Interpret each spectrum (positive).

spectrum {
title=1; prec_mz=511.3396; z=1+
107.050/6 <C7H7O+>
119.041/2
119.050/6 <C8H7O+>
119.086/6 <C9H11+>
121.101/4 <C9H13+>
147.044/100 <C9H7O2+>
147.117/5 <C11H15+>
169.186/3
173.061/3
175.110/9 <C10H16NaO+>
189.055/19 <C11H9O3+>
201.165/3
225.092/11 <C15H13O2+>
245.152/4
273.148/7 <C17H21O3+>
309.115/7
511.342/26 <C30H48NaO5+ (precursor)>
}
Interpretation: Ion formula probably C30H48NaO5+. RT 354 s.

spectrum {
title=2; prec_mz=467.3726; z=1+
55.055/9 <C4H7+>
57.071/26 <C4H9+>
67.055/54 <C5H7+>
69.071/7 <C5H9+>
71.086/24 <C5H11+>
81.071/21 <C6H9+>
83.050/95 <C5H7O+>
83.086/10 <C6H11+>
85.102/19 <C6H13+>
95.086/25 <C7H11+>
97.102/8 <C7H13+>
107.086/12 <C8H11+>
109.102/100 <C8H13+>
117.044/6
119.086/38 <C9H11+>
121.102/18 <C9H13+>
123.081/6 <C8H11O+>
123.117/9 <C9H15+>
135.081/15 <C9H11O+>
151.002/7
155.107/14 <C9H15O2+>
173.117/21 <C9H17O3+>
203.192/6
217.161/9
239.238/8 <C16H31O+>
253.158/11 <C18H21O+>
449.305/10
467.372/92 <C28H51O5+ (precursor)>
}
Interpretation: Ion formula probably C28H51O5+. RT 348 s.

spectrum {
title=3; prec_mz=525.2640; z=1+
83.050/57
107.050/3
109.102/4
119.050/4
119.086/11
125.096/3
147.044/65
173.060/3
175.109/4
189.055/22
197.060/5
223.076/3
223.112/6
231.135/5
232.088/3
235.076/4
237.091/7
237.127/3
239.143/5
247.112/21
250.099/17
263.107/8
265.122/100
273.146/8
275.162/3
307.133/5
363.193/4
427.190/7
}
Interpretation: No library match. Tentative formulas, best first: C26H41N2O7S+, score 0.09. Low-mass fragments fit 119.086 C9H11+, 83.050 C5H7O+. RT 307 s.

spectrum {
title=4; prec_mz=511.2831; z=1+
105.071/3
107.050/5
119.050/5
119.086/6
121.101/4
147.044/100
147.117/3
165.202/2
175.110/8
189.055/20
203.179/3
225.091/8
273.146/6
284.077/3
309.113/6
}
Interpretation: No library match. Tentative formulas, best first: C26H43N2O6S+, score 0.37. Low-mass fragments fit 119.086 C9H11+. RT 354 s.

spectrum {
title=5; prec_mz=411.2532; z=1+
83.050/31 <C5H7O+>
91.055/3
107.086/8 <C8H11+>
119.086/30 <C9H11+>
121.102/8 <C9H13+>
145.028/26 <C9H5O2+>
145.102/3
147.046/3
159.081/3
177.055/100 <C10H9O3+>
193.087/4 <C11H13O3+>
201.092/4 <C13H13O2+>
209.096/3
219.066/15 <C12H11O4+>
239.142/4
253.122/3
269.321/3
295.172/6
313.182/6 <C20H25O3+ (loss of C6H10O)>
355.191/8 <C22H27O4+ (loss of C4H8)>
}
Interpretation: Ion formula probably C26H35O4+. RT 313 s.

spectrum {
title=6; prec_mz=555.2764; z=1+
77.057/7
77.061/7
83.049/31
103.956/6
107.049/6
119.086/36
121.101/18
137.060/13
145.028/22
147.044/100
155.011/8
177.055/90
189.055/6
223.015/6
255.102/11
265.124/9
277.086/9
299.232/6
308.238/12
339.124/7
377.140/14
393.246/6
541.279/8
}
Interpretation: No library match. No confident formula. Low-mass fragments fit 121.101 C9H13+, 119.086 C9H11+, 83.049 C5H7O+. RT 309 s.

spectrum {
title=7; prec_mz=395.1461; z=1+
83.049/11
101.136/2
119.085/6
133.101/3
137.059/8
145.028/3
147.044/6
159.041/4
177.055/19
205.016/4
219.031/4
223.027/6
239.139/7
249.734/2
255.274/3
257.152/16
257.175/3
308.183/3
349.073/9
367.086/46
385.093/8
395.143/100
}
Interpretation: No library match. No confident formula. Low-mass fragments fit 133.101 C10H13+, 119.085 C9H11+, 83.049 C5H7O+. RT 266 s.

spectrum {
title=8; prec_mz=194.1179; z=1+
58.066/19 <C3H8N+>
70.014/1
77.027/2
107.050/3 <C7H7O+ (loss of C4H9NO)>
135.044/50 <C8H7O2+ (loss of C3H9N)>
137.060/2 <C8H9O2+ (loss of C3H7N)>
148.121/2
194.117/100 <C11H16NO2+ (precursor)>
}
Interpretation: Tentatively (4-carboxyphenyl)methyl-trimethylazanium, C[N+](C)(C)Cc1ccc(C(=O)O)cc1 (C11H16NO2, [M]+). RT 182 s.
Possible structures for C11H16NO2 [M]+ (probability): (4-carboxyphenyl)methyl-trimethylazanium, C[N+](C)(C)Cc1ccc(C(=O)O)cc1 (0.58) | (3-carboxyphenyl)methyl-trimethylazanium, C[N+](C)(C)Cc1cccc(C(=O)O)c1 (0.06) | none of these (0.36)

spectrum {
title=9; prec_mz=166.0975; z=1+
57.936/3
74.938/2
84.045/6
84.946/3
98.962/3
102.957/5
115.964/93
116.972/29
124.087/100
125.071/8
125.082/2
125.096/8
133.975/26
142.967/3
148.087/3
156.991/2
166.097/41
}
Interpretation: Ion formula C8H12N3O+; adduct and structure open. A better scan would help confirm this. Some main peaks are unassigned, so the spectrum may be mixed. RT 362 s.

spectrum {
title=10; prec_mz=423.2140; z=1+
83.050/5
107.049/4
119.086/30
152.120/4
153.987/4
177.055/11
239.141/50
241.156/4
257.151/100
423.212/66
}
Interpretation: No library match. Tentative formulas, best first: C19H36O8P+, score 0.54; C24H32NaO5+, score 0.24. If right, neutral C19H35O8P, [M+H]+. Assuming C19H36O8P+: assigned ions: 257.151 C10H26O5P+, 241.156 C10H26O4P+, 239.141 C10H24O4P+, 177.055 C10H9O3+, 119.086 C9H11+, 83.050 C5H7O+. RT 267 s.

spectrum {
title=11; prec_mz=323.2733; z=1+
81.071/7 <C6H9+>
91.055/10 <C7H7+>
95.086/11 <C7H11+>
105.070/7 <C8H9+>
107.086/11 <C8H11+>
109.102/10 <C8H13+>
119.086/11 <C9H11+>
121.101/9 <C9H13+>
133.101/12 <C10H13+>
145.101/7 <C11H13+>
147.117/5 <C11H15+>
157.101/6 <C12H13+>
159.117/8 <C12H15+>
171.117/15 <C13H15+>
173.132/13 <C13H17+>
183.116/5 <C14H15+>
185.133/9 <C14H17+>
187.148/7 <C14H19+>
198.128/8
211.149/7 <C16H19+>
215.180/5 <C16H23+>
229.195/6 <C17H25+ (loss of C7H10)>
239.179/8 <C18H23+ (loss of C6H12)>
253.196/10 <C19H25+ (loss of C5H10)>
267.209/11
311.697/17
312.197/9
323.273/100 <C24H35+ (precursor)>
}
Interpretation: Ion formula C24H35+; adduct and structure open. A better scan would help confirm this. RT 323 s.

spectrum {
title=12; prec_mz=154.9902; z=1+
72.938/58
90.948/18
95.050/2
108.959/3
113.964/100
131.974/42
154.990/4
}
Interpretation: Likely inorganic or metal-containing ion. RT 357 s.

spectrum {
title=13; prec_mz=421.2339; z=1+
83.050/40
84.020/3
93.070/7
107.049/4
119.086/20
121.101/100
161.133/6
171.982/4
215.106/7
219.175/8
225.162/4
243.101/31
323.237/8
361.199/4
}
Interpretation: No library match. No confident formula. Low-mass fragments fit 161.133 C12H17+, 121.101 C9H13+, 119.086 C9H11+, 93.070 C7H9+, 83.050 C5H7O+. RT 349 s.

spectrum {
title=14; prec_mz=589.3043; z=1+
84.960/12
119.086/10 <C9H11+>
193.054/4
209.048/3
211.065/2
235.064/4
253.075/6
255.105/3
273.116/27 <C19H15NO+•>
291.127/29 <C19H17NO2+•>
301.111/27 <C20H15NO2+•>
309.138/10
319.122/67 <C20H17NO3+•>
337.132/100 <C20H19NO4+•>
346.768/2
355.143/37 <C20H21NO5+•>
530.624/2
}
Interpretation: Ion formula probably C33H41N4O6+. A better scan would help confirm this. RT 188 s.

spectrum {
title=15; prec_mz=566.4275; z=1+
65.998/3
86.097/91 <C5H12N+>
119.086/4 <C9H11+>
129.152/4
154.159/11 <C10H20N+>
199.180/78 <C11H23N2O+>
199.229/4
227.175/100 <C12H23N2O2+>
267.244/13 <C16H31N2O+>
295.238/15
340.259/47 <C18H34N3O3+>
408.322/7 <C23H42N3O3+>
425.347/8
453.343/18 <C24H45N4O4+>
}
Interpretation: Tentatively Viscumamide, CCC(C)C1NC(=O)C(CC(C)C)NC(=O)C(C(C)CC)NC(=O)C(CC(C)C)NC(=O)C(CC(C)C)NC1=O or a related isomer (C30H55N5O5, [M+H]+). RT 325 s.
Possible structures for C30H55N5O5 [M+H]+ (probability): CC(C)CC1NC(=O)C(CC(C)C)NC(=O)C(CC(C)C)NC(=O)C(CC(C)C)NC(=O)C(CC(C)C)NC1=O (0.19) | Viscumamide, CCC(C)C1NC(=O)C(CC(C)C)NC(=O)C(C(C)CC)NC(=O)C(CC(C)C)NC(=O)C(CC(C)C)NC1=O (0.13) | Clavatustide C, CCC(C)C1NC(=O)C(CC(C)C)NC(=O)C(CC(C)C)NC(=O)C(CC(C)C)NC(=O)C(C(C)CC)NC1=O (0.07) | Cyclo-(L-Ile-Leu-Leu-Leu-Leu), CCC(C)C1NC(=O)C(CC(C)C)NC(=O)C(CC(C)C)NC(=O)C(CC(C)C)NC(=O)C(CC(C)C)NC1=O (0.07) | none of these (0.54)

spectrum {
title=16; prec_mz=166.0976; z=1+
84.045/6 <C4H6NO+ (loss of C4H6N2)>
84.947/2
102.957/2
115.964/50
116.972/14
124.087/100 <C6H10N3+ (loss of C2H2O)>
125.071/9 <C6H9N2O+ (loss of C2H3N)>
125.082/3
133.975/13
142.967/5
166.097/41 <C8H12N3O+ (precursor)>
}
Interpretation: Likely formula C8H11N3O ([M+H]+, ion C8H12N3O+). A better scan would help confirm this. RT 336 s.
Possible structures for C8H11N3O [M+H]+ (probability): N-(2,5-dimethylpyrimidin-4-yl)acetamide, CC(=O)Nc1nc(C)ncc1C (in silico) (0.07) | N-(4,6-dimethylpyrimidin-2-yl)acetamide, CC(=O)Nc1nc(C)cc(C)n1 (0.04) | none of these (0.89)

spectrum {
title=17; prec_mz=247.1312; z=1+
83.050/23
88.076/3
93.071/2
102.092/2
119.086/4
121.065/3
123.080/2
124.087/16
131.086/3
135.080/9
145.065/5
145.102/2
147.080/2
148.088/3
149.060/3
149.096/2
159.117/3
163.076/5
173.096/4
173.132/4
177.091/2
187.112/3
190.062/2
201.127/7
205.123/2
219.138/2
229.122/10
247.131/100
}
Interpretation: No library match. No confident formula. Precursor loses H2O to 229.122, CH2O2 to 201.127, C2H4O2 to 187.112. Low-mass fragments fit 173.132 C13H17+, 159.117 C12H15+, 149.096 C10H13O+, 131.086 C10H11+, 124.087 C6H10N3+, 123.080 C8H11O+, 121.065 C8H9O+, 119.086 C9H11+, 102.092 C5H12NO+, 93.071 C7H9+, 88.076 C4H10NO+, 83.050 C5H7O+. RT 225 s.

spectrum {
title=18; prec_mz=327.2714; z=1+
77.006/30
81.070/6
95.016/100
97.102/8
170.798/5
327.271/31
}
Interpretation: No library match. No confident formula. Low-mass fragments fit 97.102 C7H13+, 81.070 C6H9+. RT 350 s.

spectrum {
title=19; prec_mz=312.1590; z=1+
56.966/3
69.071/9 <C5H9+>
85.994/2
86.097/6 <C5H12N+>
91.925/3
107.049/10 <C7H7O+>
108.053/4
112.076/44 <C6H10NO+>
119.086/3
131.049/6 <C9H7O+>
141.070/14 <C11H9+>
147.044/9 <C9H7O2+>
148.048/9
161.059/5 <C10H9O2+>
169.065/48 <C12H9O+>
171.034/5
189.043/5
197.060/18 <C13H9O2+>
199.076/14 <C13H11O2+>
202.197/3
227.070/100 <C14H11O3+ (loss of C5H11N)>
312.160/21 <C19H22NO3+ (precursor)>
}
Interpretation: Tentatively Piperettine, O=C(C=CC=CC=Cc1ccc2c(c1)OCO2)N1CCCCC1 (C19H21NO3, [M+H]+). RT 296 s.
Possible structures for C19H21NO3 [M+H]+ (probability): Piperettine, O=C(C=CC=CC=Cc1ccc2c(c1)OCO2)N1CCCCC1 (0.70) | none of these (0.30)

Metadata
Source given for the study: Homo sapiens
Instrument: Q Exactive
Sample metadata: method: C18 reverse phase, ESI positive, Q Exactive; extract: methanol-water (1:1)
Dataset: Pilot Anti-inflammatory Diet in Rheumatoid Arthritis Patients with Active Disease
